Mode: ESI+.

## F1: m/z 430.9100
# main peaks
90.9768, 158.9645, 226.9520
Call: Likely inorganic or metal-containing ion. It comes off at 473 s.

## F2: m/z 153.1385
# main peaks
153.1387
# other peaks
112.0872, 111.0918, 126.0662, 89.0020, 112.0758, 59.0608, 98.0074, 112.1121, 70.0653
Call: Ion formula probably C9H17N2+. It comes off at 483 s.

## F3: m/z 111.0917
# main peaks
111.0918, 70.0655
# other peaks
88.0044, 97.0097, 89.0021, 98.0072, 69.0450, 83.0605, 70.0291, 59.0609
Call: Composition C6H11N2+; not identified further. It comes off at 473 s.

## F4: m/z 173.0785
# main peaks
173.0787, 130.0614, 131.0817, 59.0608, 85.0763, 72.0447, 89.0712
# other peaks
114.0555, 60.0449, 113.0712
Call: Low-mass fragments fit 131.0817 C5H11N2O2+, 114.0555 C5H8NO2+. No formula scored well. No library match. It comes off at 477 s.

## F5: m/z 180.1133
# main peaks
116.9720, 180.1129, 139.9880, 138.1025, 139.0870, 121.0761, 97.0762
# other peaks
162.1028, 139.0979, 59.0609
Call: Ion C9H14N3O+, likely [M+H]+ of C9H13N3O; structure open. It comes off at 476 s.

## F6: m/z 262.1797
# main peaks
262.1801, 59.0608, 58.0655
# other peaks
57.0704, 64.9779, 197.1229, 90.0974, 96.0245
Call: Composition C16H24NO2+; not identified further. A better scan would help confirm this. It comes off at 481 s.

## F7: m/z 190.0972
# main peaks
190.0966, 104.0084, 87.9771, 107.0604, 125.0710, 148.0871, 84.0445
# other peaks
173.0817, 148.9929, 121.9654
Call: Ion formula probably C10H12N3O+. It comes off at 469 s.

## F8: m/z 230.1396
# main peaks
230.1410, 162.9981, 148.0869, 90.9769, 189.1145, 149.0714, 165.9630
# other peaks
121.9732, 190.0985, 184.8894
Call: Ion formula probably C12H16N5+. A better scan would help confirm this. It comes off at 463 s.

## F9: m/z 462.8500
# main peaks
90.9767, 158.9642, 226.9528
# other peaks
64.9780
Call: Probably not a sample metabolite as such: salt cluster ion, C4H8O10Cl2Na6K+. It comes off at 465 s.

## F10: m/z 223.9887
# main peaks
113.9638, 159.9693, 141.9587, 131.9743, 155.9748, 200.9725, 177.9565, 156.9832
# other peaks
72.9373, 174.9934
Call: Likely inorganic or metal-containing ion. It comes off at 504 s.

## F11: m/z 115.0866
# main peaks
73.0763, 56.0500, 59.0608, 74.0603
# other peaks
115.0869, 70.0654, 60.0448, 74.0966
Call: Ion C5H11N2O+, likely [M+H]+ of C5H10N2O; structure open. It comes off at 464 s.
Candidates for C5H10N2O [M+H]+, with the chance of each: N-(1-aminopropylidene)acetamide, CCC(N)=NC(C)=O (0.10) | N-ethanimidoyl-N-methylacetamide, CC(=N)N(C)C(C)=O (0.05) | other (0.85)
Peak formulas, by exact mass: 56.0500 C3H6N+ (loss of C2H5NO) | 59.0608 C2H7N2+ (loss of C3H4O) | 60.0448 C2H6NO+ (loss of C3H5N) | 70.0654 C4H8N+ (loss of CH3NO) | 73.0763 C3H9N2+ (loss of C2H2O) | 74.0603 C3H8NO+ (loss of C2H3N) | 115.0869 C5H11N2O+ (precursor)

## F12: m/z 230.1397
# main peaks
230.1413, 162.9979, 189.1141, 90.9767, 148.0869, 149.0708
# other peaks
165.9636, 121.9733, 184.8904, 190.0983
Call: Ion formula probably C12H16N5+. A better scan would help confirm this. It comes off at 485 s.

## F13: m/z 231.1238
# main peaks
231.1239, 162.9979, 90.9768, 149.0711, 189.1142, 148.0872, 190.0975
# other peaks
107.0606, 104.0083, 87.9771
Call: Composition C12H15N4O+; not identified further. A better scan would help confirm this. It comes off at 475 s.
Peak formulas, by exact mass: 107.0606 C6H7N2+ (loss of C6H8N2O) | 148.0872 C8H10N3+ (loss of C4H5NO) | 149.0711 C8H9N2O+ (loss of C4H6N2) | 189.1142 C10H13N4+ (loss of C2H2O) | 190.0975 C10H12N3O+ (loss of C2H3N) | 231.1239 C12H15N4O+ (precursor)

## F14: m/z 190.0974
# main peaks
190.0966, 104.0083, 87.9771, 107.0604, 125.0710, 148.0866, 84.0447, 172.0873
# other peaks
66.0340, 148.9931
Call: Ion formula probably C10H12N3O+. It comes off at 480 s.
Candidates for C10H11N3O [M+H]+, with the chance of each: Cc1cc(C)n2c(=O)cc(C)nc2n1 (in silico) (0.11) | other (0.89)
Peak formulas, by exact mass: 66.0340 C4H4N+ (loss of C6H8N2O) | 84.0447 C4H6NO+ (loss of C6H6N2) | 107.0604 C6H7N2+ (loss of C4H5NO) | 125.0710 C6H9N2O+ (loss of C4H3N) | 148.0866 C8H10N3+ (loss of C2H2O) | 172.0873 C10H10N3+ (loss of H2O) | 190.0966 C10H12N3O+ (precursor)

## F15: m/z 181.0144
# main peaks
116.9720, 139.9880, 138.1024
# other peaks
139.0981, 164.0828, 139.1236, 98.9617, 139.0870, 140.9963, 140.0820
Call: Probably not a sample metabolite as such: nickel adduct ion, NiC6H9N3+. It comes off at 465 s.

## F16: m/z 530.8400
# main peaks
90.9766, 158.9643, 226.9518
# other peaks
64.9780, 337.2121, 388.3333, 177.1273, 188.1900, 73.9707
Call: Probably not a sample metabolite as such: salt cluster ion, C5H9O12Cl2Na7K+. It comes off at 463 s.

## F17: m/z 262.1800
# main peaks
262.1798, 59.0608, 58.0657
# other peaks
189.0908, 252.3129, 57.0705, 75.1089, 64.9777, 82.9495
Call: Composition C16H24NO2+; not identified further. A better scan would help confirm this. It comes off at 466 s.

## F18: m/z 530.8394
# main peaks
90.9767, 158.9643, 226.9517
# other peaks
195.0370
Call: Probably not a sample metabolite as such: salt cluster ion, C5H9O12Cl2Na7K+. It comes off at 474 s.

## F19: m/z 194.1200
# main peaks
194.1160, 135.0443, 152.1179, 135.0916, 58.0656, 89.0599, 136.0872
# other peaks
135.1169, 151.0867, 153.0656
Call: Low-mass fragments fit 89.0599 C4H9O2+, 58.0656 C3H8N+. Commonly read as 89.0599 (polyethylene glycol unit), though other structures fit. No formula scored well. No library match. It comes off at 469 s.

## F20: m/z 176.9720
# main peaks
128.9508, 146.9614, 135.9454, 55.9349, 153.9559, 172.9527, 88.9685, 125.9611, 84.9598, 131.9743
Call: Likely inorganic or metal-containing ion. It comes off at 504 s.

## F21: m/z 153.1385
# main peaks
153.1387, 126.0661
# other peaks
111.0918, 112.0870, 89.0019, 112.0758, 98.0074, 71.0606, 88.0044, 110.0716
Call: Ion formula probably C9H17N2+. It comes off at 462 s.

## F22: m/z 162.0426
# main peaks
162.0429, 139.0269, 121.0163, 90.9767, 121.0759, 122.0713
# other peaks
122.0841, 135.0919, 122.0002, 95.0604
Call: Ion formula probably C6H9KN3+. This ion alone may not settle the call. It comes off at 470 s.

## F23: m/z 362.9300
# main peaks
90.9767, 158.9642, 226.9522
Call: Probably not a sample metabolite as such: salt cluster ion, C2H9O10SNa6+. It comes off at 470 s.

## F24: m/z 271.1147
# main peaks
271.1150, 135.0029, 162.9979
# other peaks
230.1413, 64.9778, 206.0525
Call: Likely inorganic or metal-containing ion. A better scan would help confirm this. It comes off at 458 s.

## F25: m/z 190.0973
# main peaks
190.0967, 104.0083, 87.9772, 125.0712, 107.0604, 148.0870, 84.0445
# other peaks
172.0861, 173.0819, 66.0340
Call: Ion formula probably C10H12N3O+. It comes off at 459 s.

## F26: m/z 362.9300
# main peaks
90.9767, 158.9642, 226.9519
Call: Probably not a sample metabolite as such: salt cluster ion, C2H9O10SNa6+. It comes off at 481 s.

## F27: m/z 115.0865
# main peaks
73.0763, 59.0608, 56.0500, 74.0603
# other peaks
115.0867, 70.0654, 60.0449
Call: Ion C5H11N2O+, likely [M+H]+ of C5H10N2O; structure open. It comes off at 486 s.
Candidates for C5H10N2O [M+H]+, with the chance of each: N-(1-aminopropylidene)acetamide, CCC(N)=NC(C)=O (0.10) | N-ethanimidoyl-N-methylacetamide, CC(=N)N(C)C(C)=O (0.05) | other (0.85)
Peak formulas, by exact mass: 56.0500 C3H6N+ (loss of C2H5NO) | 59.0608 C2H7N2+ (loss of C3H4O) | 60.0449 C2H6NO+ (loss of C3H5N) | 70.0654 C4H8N+ (loss of CH3NO) | 73.0763 C3H9N2+ (loss of C2H2O) | 74.0603 C3H8NO+ (loss of C2H3N) | 115.0867 C5H11N2O+ (precursor)

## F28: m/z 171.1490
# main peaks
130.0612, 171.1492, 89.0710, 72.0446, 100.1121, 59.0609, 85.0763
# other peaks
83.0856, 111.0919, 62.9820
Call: Ion C9H19N2O+, likely [M+H]+ of C9H18N2O; structure open. It comes off at 482 s.
Candidates for C9H18N2O [M+H]+, with the chance of each: 3-amino-N-cyclohexylpropanamide, NCCC(=O)NC1CCCCC1 (0.21) | 3-amino-N-(1-methylcyclopentyl)propanamide, CC1(NC(=O)CCN)CCCC1 (0.05) | 2-amino-N-cyclohexylpropanamide, CC(N)C(=O)NC1CCCCC1 (0.03) | 3-Cyclohexyl-1,1-dimethylurea, CN(C)C(=O)NC1CCCCC1 (0.03) | other (0.68)
Peak formulas, by exact mass: 59.0609 C2H7N2+ (loss of C7H12O) | 72.0446 C3H6NO+ (loss of C6H13N) | 83.0856 C6H11+ (loss of C3H8N2O) | 85.0763 C4H9N2+ (loss of C5H10O) | 89.0710 C3H9N2O+ (loss of C6H10) | 100.1121 C6H14N+ (loss of C3H5NO) | 111.0919 C6H11N2+ (loss of C3H8O) | 171.1492 C9H19N2O+ (precursor)

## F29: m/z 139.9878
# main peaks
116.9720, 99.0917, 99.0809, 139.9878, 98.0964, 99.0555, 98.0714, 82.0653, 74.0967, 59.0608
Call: No formula scored well. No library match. It comes off at 463 s.

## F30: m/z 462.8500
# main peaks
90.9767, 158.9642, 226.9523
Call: Probably not a sample metabolite as such: salt cluster ion, C4H8O10Cl2Na6K+. It comes off at 477 s.

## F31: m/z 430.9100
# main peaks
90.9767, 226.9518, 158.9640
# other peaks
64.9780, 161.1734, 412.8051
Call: Likely inorganic or metal-containing ion. It comes off at 463 s.

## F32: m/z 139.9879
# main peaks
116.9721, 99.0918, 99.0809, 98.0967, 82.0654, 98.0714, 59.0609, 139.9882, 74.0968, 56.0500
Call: No formula scored well. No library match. It comes off at 473 s.

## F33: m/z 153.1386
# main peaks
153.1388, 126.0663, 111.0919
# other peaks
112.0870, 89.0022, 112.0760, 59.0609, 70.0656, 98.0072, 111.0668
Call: Ion formula probably C9H17N2+. It comes off at 472 s.

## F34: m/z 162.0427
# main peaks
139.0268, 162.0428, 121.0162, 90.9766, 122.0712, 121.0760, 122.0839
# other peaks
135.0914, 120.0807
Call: No formula scored well. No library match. It comes off at 481 s.

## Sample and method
Source given for the study: environmental samples
MS platform: Q Exactive
Preparation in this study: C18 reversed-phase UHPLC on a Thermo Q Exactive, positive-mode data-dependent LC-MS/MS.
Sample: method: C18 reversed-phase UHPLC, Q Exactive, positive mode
Study: EMP 500 Metabolomics
Tags: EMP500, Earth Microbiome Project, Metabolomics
